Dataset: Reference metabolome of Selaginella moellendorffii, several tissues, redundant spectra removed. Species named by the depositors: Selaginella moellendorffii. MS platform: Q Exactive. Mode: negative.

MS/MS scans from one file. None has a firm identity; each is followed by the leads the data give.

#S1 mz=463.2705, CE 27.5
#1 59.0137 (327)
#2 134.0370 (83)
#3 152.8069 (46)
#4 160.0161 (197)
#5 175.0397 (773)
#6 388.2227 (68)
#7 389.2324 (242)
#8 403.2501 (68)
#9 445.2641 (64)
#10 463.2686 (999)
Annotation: Best ion formula, uncertain: C26H39O7-.
Peaks: 463.2686 = C26H39O7- precursor; 403.2501 = C24H35O5- (loss of C2H4O2); 175.0397 = C10H7O3-; 134.0370 = C8H6O2-•; 59.0137 = C2H3O2-

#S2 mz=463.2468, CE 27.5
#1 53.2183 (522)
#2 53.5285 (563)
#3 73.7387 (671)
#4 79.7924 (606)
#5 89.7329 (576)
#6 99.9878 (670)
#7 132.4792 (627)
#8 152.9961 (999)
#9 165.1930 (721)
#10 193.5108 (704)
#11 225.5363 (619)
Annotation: Ion C22H40O8P-, likely [M-H]- of C22H41O8P; structure open. Much of the strong signal is not assigned to this ion.

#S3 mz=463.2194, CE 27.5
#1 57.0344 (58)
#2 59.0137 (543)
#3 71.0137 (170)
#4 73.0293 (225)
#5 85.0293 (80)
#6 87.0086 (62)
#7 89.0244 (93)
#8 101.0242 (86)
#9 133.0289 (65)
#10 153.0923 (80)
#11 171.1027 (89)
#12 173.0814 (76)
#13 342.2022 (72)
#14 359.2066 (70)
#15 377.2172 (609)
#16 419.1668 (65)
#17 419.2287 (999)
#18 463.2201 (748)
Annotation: Ion C21H35O11-, likely [M-H]- of C21H36O11; structure open.
Peaks: 463.2201 = C21H35O11- precursor; 419.2287 = C20H35O9- (loss of CO2); 173.0814 = C8H13O4-; 171.1027 = C9H15O3-; 153.0923 = C9H13O2-; 133.0289 = C8H5O2-; 101.0242 = C4H5O3-; 89.0244 = C3H5O3-; 87.0086 = C3H3O3-; 85.0293 = C4H5O2-; 73.0293 = C3H5O2-; 71.0137 = C3H3O2-; 59.0137 = C2H3O2-; 57.0344 = C3H5O-

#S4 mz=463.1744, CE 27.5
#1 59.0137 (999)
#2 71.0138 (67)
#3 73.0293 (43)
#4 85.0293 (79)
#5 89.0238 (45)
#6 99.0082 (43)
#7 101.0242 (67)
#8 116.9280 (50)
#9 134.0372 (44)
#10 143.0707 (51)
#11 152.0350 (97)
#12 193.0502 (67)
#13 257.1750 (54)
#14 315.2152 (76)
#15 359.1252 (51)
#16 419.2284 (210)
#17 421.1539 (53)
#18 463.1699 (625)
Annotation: Small ions: 101.0242 C4H5O3-, 85.0293 C4H5O2-, 71.0138 C3H3O2-, 59.0137 C2H3O2-.

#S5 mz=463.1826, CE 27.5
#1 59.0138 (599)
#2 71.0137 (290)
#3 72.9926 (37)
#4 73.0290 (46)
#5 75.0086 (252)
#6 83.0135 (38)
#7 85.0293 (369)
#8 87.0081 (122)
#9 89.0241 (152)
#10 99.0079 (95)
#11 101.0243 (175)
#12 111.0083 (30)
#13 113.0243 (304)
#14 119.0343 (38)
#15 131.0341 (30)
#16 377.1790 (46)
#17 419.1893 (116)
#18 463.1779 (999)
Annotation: Small ions: 113.0243 C5H5O3-, 101.0243 C4H5O3-, 89.0241 C3H5O3-, 85.0293 C4H5O2-, 83.0135 C4H3O2-, 75.0086 C2H3O3-, 71.0137 C3H3O2-, 59.0138 C2H3O2-. Often a marker: 113.0243 (hexuronic acid or hexose fragment), 89.0241 (lactate); isomers are possible.

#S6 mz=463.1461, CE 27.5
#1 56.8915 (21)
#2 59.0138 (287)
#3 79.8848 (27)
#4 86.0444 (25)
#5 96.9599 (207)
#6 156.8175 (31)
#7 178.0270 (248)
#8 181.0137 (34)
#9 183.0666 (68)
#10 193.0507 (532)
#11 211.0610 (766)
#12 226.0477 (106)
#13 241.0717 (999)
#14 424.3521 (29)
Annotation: Best ion formula, uncertain: C19H27O13-.
Peaks: 241.0717 = C11H13O6-; 211.0610 = C10H11O5-; 193.0507 = C10H9O4-; 183.0666 = C9H11O4-; 178.0270 = C9H6O4-•; 59.0138 = C2H3O2-

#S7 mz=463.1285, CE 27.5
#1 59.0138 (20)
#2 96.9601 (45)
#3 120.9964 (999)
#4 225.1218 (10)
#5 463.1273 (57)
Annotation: Best ion formula, uncertain: C19H27O11S-.
Peaks: 463.1273 = C19H27O11S- precursor; 120.9964 = C3H5O3S-; 96.9601 = HO4S-

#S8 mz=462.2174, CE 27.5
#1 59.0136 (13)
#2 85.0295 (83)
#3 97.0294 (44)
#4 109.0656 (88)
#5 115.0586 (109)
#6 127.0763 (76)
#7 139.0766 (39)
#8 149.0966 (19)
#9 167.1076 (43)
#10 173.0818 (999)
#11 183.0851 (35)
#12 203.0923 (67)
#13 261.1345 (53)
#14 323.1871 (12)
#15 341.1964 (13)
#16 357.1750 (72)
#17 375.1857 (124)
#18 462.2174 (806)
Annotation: Small ions: 127.0763 C7H11O2-, 85.0295 C4H5O2-. Formula candidates: C21H36NO8S- 0.45.

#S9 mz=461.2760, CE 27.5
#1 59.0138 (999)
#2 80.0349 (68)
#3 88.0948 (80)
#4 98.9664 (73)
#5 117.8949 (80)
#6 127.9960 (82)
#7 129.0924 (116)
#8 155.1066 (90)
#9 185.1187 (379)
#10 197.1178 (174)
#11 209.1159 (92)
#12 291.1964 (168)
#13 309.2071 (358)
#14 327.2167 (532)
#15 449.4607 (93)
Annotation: Best ion formula, uncertain: C23H41O9-.
Peaks: 309.2071 = C18H29O4-; 197.1178 = C11H17O3-; 185.1187 = C10H17O3-; 129.0924 = C7H13O2-; 59.0138 = C2H3O2-

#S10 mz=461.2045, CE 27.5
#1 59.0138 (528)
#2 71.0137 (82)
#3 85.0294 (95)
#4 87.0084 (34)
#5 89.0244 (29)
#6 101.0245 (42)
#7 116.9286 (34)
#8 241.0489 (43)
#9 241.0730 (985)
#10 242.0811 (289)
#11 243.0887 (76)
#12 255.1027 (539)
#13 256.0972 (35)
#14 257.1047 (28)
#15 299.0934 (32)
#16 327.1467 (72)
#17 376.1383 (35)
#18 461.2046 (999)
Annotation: Formula candidates: C22H29N4O7- 0.51. The first would be C22H30N4O7 as [M-H]-. Assuming C22H29N4O7-: fragment formulas: 255.1027 C16H15O3-, 101.0245 C4H5O3-, 85.0294 C4H5O2-, 71.0137 C3H3O2-, 59.0138 C2H3O2-.

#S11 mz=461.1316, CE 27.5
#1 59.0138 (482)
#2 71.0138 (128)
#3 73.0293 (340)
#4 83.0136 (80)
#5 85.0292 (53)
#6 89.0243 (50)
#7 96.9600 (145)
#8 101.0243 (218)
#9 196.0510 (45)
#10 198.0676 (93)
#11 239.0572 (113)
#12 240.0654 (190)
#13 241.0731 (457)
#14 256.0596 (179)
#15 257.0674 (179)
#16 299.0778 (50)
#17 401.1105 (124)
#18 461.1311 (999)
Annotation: Mass differences fit C2H4O2 to 401.1105. Formula candidates: C20H21N4O9- 0.55. The first would be C20H22N4O9 as [M-H]-. Assuming C20H21N4O9-: fragments: 401.1105 C18H17N4O7-, 299.0778 C13H15O8-, 257.0674 C11H13O7-, 198.0676 C11H8N3O-, 101.0243 C4H5O3-, 89.0243 C3H5O3-, 85.0292 C4H5O2-, 83.0136 C4H3O2-, 73.0293 C3H5O2-, 71.0138 C3H3O2-, 59.0138 C2H3O2-.

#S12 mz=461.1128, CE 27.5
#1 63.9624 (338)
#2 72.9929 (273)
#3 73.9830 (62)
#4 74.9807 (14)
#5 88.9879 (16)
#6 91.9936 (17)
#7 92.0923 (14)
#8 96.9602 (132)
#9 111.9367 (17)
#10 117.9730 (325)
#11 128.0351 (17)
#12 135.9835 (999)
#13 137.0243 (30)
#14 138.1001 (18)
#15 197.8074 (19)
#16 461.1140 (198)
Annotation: Small ions: 72.9929 C2HO3-. Formula candidates: C19H25O11S- 0.22.

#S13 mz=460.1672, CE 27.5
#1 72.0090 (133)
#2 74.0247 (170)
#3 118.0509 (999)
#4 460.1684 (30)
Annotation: Best ion formula, uncertain: C16H30NO14-.
Peaks: 460.1684 = C16H30NO14- precursor; 118.0509 = C4H8NO3-; 74.0247 = C2H4NO2-; 72.0090 = C2H2NO2-

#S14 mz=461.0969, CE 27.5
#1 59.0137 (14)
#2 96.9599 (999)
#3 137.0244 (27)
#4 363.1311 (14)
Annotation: Best ion formula, uncertain: C15H25O14S-.
Structure candidates for C15H26O14S [M-H]-, most likely first: 0.10 COC1OC(COS(=O)(=O)O)C(OC2OC(C(=O)O)C(OC)C(O)C2O)C(O)C1C; 0.90 none of these
Peaks: 96.9599 = HO4S-

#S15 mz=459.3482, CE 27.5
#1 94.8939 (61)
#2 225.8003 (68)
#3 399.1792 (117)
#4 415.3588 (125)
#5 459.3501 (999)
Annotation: The ion is C29H47O4-.

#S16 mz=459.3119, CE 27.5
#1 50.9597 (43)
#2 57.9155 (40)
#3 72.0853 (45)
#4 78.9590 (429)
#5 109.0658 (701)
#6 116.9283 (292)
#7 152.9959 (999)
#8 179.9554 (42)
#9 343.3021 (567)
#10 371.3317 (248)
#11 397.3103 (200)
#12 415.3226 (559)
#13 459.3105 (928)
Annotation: Best ion formula, uncertain: C28H43O5-.
Peaks: 459.3105 = C28H43O5- precursor; 415.3226 = C27H43O3- (loss of CO2); 371.3317 = C26H43O- (loss of C2O4); 343.3021 = C24H39O-; 109.0658 = C7H9O-

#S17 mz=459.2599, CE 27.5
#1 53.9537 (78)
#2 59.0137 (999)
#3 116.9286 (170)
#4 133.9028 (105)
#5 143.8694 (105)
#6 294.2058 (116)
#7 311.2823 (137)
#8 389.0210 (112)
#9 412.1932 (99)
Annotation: Best ion formula, uncertain: C23H39O9-.
Peaks: 59.0137 = C2H3O2-

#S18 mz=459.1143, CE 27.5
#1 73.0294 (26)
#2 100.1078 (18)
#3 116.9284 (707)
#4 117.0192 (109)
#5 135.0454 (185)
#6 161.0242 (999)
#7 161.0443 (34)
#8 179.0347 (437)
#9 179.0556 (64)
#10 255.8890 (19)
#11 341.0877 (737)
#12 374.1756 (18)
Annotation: Ion C19H23O13-, likely [M-H]- of C19H24O13; structure open.
Peaks: 341.0877 = C15H17O9-; 179.0556 = C6H11O6-; 179.0347 = C9H7O4-; 161.0242 = C9H5O3-; 135.0454 = C8H7O2-; 117.0192 = C4H5O4-

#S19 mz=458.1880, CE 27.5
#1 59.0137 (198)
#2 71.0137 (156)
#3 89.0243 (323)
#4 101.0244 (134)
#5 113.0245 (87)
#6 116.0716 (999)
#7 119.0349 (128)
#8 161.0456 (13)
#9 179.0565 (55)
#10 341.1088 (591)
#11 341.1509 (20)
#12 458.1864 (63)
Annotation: Likely magnesium adduct ion: MgC17H30N4O9-.

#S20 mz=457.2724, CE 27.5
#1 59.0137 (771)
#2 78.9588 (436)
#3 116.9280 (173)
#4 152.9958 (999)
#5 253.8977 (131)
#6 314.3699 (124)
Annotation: Formula candidates: C24H42O6P- 0.80. The first would be C24H43O6P as [M-H]-. Assuming C24H42O6P-: main product ions: 152.9958 C3H6O5P-, 78.9588 O3P-, 59.0137 C2H3O2-.

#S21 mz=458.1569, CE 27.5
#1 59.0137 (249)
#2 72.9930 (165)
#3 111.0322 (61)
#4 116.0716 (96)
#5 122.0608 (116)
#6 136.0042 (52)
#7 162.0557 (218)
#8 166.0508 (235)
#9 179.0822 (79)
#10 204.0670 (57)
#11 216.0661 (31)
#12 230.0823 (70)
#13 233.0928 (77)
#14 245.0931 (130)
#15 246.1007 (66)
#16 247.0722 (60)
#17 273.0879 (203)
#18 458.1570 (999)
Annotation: Small ions: 116.0716 C5H10NO2-, 72.9930 C2HO3-, 59.0137 C2H3O2-.

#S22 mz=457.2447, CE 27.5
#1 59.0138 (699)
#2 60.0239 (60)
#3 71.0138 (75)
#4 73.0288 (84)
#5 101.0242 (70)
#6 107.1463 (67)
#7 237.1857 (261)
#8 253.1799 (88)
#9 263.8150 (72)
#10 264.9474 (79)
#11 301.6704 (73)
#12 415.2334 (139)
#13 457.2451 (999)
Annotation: Ion C23H37O9-, likely [M-H]- of C23H38O9; structure open.
Peaks: 457.2451 = C23H37O9- precursor; 415.2334 = C21H35O8- (loss of C2H2O); 237.1857 = C15H25O2-; 101.0242 = C4H5O3-; 73.0288 = C3H5O2-; 71.0138 = C3H3O2-; 59.0138 = C2H3O2-

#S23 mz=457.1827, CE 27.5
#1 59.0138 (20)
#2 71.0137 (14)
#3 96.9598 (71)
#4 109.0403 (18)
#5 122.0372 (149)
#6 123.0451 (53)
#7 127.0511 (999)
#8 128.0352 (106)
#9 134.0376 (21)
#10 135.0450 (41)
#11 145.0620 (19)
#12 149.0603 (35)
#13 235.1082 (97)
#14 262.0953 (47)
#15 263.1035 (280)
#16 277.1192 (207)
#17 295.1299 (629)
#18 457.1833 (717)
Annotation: Mass differences fit C6H10O5 to 295.1299, C6H12O6 to 277.1192. Small ions: 128.0352 C5H6NO3-, 127.0511 C5H7N2O2-, 123.0451 C7H7O2-. Formula candidates: C21H25N6O6- 0.48.

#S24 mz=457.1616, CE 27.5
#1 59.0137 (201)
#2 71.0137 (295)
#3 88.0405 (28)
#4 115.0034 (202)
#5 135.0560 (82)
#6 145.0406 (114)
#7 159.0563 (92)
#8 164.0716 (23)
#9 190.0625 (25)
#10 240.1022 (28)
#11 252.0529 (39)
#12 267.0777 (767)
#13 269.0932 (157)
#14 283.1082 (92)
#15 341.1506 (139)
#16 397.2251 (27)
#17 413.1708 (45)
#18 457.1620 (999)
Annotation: Ion C23H25N2O8-, likely [M-H]- of C23H26N2O8; structure open.
Structure candidates for C23H26N2O8 [M-H]-, most likely first: 0.14 COC(=O)N1CCC2C1CCCC2(O)C#Cc1cccc(C(=O)NC(CC(=O)O)C(=O)O)c1 (in silico); 0.86 none of these
Peaks: 457.1620 = C23H25N2O8- precursor; 341.1506 = C19H21N2O4-; 269.0932 = C15H13N2O3-; 267.0777 = C15H11N2O3-; 159.0563 = C9H7N2O-; 145.0406 = C8H5N2O-; 135.0560 = C7H7N2O-; 115.0034 = C4H3O4-; 71.0137 = C3H3O2-; 59.0137 = C2H3O2-

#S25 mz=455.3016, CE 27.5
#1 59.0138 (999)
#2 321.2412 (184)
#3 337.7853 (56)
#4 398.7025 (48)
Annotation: Ion C25H43O7-, likely [M-H]- of C25H44O7; structure open.
Peaks: 59.0138 = C2H3O2-
